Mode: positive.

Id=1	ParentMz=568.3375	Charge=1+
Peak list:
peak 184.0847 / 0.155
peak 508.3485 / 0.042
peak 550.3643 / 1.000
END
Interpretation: Ion formula probably C30H51NO7P+. Some main peaks are unassigned, so the spectrum may be mixed. Retention 404 s.

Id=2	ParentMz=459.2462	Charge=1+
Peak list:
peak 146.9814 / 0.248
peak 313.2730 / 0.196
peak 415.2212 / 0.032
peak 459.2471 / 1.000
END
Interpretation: Fragment formulas: 415.2212 C19H37NaO6P+, 313.2730 C19H37O3+, 146.9814 C2H5NaO4P+. [M+Na]+ of C21H41O7P; a weak lead is C=COP(=O)(O)OCC(O)COC(=O)CCCCCCCCCCCCCCC or something close to it. Retention 455 s.
Possible structures for C21H41O7P [M+Na]+ (probability): C=COP(=O)(O)OCC(O)COC(=O)CCCCCCCCCCCCCCC, p=25%; CCCCCCCCCCCCCCCC(=O)OCC(O)COP1(=O)OCCO1 (in silico), p=10%; not listed, p=65%

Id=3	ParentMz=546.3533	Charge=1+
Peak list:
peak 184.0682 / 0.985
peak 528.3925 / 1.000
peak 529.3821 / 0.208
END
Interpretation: Composition C28H53NO7P+; not identified further. This scan alone may not settle the call. Some main peaks are unassigned, so the spectrum may be mixed. Retention 425 s.

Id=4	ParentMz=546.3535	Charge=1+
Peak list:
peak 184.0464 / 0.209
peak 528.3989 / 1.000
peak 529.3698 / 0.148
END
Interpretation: Composition C28H53NO7P+; not identified further. This scan alone may not settle the call. Some main peaks are unassigned, so the spectrum may be mixed. Retention 446 s.

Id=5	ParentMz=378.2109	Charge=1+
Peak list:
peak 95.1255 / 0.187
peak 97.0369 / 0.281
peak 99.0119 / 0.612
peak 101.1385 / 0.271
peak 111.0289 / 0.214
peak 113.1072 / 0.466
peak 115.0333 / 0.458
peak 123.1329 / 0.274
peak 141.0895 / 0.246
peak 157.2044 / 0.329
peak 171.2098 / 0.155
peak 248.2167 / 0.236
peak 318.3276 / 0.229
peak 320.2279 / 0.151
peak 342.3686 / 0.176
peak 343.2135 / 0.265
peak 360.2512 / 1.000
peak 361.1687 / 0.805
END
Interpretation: Small ions: 171.2098 C12H27+, 113.1072 C6H13N2+. No formula scored well. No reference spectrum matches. Retention 446 s.

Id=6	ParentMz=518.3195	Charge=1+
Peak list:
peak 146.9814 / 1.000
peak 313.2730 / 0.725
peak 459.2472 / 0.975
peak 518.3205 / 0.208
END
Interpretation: Precursor loses C3H9N to 459.2472. Fragment formulas: 459.2472 C21H41NaO7P+, 313.2730 C19H37O3+, 146.9814 C2H5NaO4P+. Tentatively the lipid LPC 16:0 (C24H50NO7P, [M+Na]+). Retention 437 s.

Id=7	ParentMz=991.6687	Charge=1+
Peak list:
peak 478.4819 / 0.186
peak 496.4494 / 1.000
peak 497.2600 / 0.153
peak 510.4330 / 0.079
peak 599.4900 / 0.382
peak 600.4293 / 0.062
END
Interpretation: Composition C48H101N2O14P2+; not identified further. This scan alone may not settle the call. Retention 452 s.

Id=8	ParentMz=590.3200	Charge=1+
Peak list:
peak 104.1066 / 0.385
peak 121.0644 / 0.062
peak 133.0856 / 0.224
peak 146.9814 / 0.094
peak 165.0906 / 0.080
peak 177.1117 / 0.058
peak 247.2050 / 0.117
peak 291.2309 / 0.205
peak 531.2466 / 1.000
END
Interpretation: Precursor loses C3H9N to 531.2466. Assigned ions: 531.2466 C27H41NaO7P+, 291.2309 C19H31O2+, 247.2050 C17H27O+, 165.0906 C10H13O2+, 146.9814 C2H5NaO4P+, 104.1066 C5H14NO+. Tentatively the lipid LPC 22:6 (C30H50NO7P, [M+Na]+). Retention 398 s.

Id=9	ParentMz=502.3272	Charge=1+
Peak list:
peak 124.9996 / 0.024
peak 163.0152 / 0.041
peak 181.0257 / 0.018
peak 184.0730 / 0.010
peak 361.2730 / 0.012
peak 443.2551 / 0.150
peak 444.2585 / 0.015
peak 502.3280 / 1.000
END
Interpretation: Precursor loses C3H9N to 443.2551. Fragments: 443.2551 C23H40O6P+, 361.2730 C23H37O3+, 184.0730 C5H15NO4P+, 181.0257 C5H10O5P+, 163.0152 C5H8O4P+, 124.9996 C2H6O4P+. Ion formula probably C26H49NO6P+. Retention 415 s.

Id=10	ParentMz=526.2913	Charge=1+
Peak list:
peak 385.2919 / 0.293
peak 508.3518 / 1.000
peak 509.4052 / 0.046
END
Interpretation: Ion formula probably C30H36N7O2+. This scan alone may not settle the call. Retention 408 s.

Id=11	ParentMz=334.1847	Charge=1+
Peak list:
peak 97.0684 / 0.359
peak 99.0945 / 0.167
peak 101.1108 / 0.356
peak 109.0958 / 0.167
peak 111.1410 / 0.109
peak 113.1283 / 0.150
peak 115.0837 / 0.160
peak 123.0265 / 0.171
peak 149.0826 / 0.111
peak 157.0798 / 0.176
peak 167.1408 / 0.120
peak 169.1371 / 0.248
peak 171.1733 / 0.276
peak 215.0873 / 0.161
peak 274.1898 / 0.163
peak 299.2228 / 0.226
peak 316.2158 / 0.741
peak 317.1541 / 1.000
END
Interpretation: Composition C15H28NO7+; not identified further. This scan alone may not settle the call. Retention 435 s.

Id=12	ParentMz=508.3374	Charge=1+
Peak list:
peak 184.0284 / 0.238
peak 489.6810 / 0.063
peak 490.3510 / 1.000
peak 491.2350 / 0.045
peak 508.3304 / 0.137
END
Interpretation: Ion formula probably C25H51NO7P+. This scan alone may not settle the call. Some main peaks are unassigned, so the spectrum may be mixed. Retention 431 s.

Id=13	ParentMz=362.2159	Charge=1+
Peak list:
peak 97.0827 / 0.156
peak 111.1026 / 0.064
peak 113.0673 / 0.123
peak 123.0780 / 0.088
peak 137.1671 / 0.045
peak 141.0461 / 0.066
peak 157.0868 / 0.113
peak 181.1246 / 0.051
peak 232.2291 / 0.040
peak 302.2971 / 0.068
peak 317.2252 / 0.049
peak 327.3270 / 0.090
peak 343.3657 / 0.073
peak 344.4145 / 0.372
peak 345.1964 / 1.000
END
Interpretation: Composition C17H32NO7+; not identified further. This scan alone may not settle the call. Retention 450 s.

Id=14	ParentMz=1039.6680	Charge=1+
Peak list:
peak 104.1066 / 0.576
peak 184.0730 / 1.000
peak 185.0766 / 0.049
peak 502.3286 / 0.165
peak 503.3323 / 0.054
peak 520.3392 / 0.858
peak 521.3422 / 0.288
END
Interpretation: Ion formula probably C52H101N2O14P2+. Class: Glycerophospholipids. Retention 413 s.

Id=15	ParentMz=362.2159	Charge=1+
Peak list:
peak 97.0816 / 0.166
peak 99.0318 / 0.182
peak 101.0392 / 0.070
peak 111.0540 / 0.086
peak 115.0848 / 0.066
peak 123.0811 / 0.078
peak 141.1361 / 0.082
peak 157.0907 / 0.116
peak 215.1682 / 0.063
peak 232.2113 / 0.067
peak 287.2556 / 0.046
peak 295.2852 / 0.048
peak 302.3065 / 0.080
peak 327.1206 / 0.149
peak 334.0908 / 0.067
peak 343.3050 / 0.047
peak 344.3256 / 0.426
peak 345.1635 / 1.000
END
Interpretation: Composition C17H32NO7+; not identified further. This scan alone may not settle the call. Retention 410 s.

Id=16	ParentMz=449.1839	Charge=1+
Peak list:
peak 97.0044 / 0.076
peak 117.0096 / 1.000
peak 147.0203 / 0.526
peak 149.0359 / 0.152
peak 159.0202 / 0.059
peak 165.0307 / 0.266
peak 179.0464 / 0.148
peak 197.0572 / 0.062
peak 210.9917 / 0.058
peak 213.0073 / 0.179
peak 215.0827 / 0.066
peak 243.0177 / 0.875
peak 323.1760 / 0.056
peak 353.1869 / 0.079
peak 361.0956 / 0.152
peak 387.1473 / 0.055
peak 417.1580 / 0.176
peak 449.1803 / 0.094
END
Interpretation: Precursor loses CH4O to 417.1580. Fragments: 243.0177 C6H13O6P2+, 213.0073 C5H11O5P2+, 165.0307 C5H10O4P+, 147.0203 C5H8O3P+. Ion formula probably C20H35O7P2+. Retention 380 s.

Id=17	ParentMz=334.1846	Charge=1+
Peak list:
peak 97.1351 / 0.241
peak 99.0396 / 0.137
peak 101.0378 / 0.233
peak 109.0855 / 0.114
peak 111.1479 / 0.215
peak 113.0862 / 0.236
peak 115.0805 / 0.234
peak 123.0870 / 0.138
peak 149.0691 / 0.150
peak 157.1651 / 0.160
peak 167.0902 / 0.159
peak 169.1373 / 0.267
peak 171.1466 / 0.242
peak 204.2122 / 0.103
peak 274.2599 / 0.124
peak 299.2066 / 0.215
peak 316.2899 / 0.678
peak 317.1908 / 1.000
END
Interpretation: Composition C15H28NO7+; not identified further. This scan alone may not settle the call. Retention 390 s.

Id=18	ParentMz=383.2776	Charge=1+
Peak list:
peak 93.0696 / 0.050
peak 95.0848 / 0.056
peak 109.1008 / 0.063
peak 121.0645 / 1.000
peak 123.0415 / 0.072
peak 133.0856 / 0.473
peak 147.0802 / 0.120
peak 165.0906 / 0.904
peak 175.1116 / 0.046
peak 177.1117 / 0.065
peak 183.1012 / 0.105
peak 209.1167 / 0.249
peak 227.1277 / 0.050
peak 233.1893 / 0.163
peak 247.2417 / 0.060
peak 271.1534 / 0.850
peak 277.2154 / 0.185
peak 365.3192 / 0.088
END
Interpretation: Fragment formulas: 271.1534 C14H23O5+, 209.1167 C12H17O3+, 165.0906 C10H13O2+, 121.0645 C8H9O+. [M+H]+ of C22H38O5, probably Triton X-45(n=4), CC(C)(C)CC(C)(C)c1ccc(OCCOCCOCCOCCO)cc1. Class: Benzene and substituted derivatives. Retention 382 s.
Possible structures for C22H38O5 [M+H]+ (probability): Triton X-45(n=4), CC(C)(C)CC(C)(C)c1ccc(OCCOCCOCCOCCO)cc1, p=74%; not listed, p=26%

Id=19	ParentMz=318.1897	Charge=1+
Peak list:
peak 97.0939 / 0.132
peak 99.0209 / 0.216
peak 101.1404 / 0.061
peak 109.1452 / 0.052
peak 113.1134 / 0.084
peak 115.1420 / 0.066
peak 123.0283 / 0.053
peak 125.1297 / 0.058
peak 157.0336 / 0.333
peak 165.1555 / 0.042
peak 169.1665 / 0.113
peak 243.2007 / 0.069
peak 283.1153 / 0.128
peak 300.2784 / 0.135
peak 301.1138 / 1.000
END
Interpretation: Composition C15H28NO6+; not identified further. This scan alone may not settle the call. Some main peaks are unassigned, so the spectrum may be mixed. Retention 426 s.

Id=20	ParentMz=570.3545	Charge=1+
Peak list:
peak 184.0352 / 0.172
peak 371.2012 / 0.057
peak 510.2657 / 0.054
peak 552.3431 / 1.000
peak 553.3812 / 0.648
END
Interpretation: Probably LPC 22:5, C30H52NO7P, as [M+H]+. This scan alone may not settle the call. Retention 442 s.

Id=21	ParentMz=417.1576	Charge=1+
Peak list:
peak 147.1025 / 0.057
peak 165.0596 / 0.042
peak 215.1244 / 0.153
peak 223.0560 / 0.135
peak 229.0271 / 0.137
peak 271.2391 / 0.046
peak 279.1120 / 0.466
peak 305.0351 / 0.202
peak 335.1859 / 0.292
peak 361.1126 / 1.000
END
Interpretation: Ion formula probably C19H31O6P2+. This scan alone may not settle the call. Retention 391 s.

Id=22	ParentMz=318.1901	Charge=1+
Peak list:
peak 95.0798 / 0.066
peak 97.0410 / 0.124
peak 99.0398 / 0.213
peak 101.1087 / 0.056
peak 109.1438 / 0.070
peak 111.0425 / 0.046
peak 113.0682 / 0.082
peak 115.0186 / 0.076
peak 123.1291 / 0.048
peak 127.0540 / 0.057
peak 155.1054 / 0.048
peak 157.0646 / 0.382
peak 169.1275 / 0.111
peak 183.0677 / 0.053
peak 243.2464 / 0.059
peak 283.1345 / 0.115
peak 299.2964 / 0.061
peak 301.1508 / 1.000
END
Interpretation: Composition C15H28NO6+; not identified further. This scan alone may not settle the call. Retention 386 s.

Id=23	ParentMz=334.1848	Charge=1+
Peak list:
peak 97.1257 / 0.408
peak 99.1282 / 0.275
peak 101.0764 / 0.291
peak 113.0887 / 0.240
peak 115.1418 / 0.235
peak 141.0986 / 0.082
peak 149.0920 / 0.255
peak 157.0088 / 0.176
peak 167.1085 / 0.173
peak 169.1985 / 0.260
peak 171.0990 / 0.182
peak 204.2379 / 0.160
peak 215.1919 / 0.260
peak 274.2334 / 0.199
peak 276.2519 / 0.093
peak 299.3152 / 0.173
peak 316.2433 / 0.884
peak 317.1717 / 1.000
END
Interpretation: Composition C15H28NO7+; not identified further. This scan alone may not settle the call. Retention 411 s.

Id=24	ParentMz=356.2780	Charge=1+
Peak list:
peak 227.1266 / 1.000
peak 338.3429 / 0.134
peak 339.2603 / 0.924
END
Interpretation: Ion formula probably C20H38NO4+. Retention 389 s.

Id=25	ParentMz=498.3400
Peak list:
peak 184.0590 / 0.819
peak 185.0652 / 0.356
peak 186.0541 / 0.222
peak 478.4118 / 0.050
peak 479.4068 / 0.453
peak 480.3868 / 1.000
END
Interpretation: Ion formula probably C27H48NO7+. This scan alone may not settle the call. Retention 439 s.

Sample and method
Organism or sample type: Homo sapiens
Mass spectrometer: LTQ Velos ETD
Study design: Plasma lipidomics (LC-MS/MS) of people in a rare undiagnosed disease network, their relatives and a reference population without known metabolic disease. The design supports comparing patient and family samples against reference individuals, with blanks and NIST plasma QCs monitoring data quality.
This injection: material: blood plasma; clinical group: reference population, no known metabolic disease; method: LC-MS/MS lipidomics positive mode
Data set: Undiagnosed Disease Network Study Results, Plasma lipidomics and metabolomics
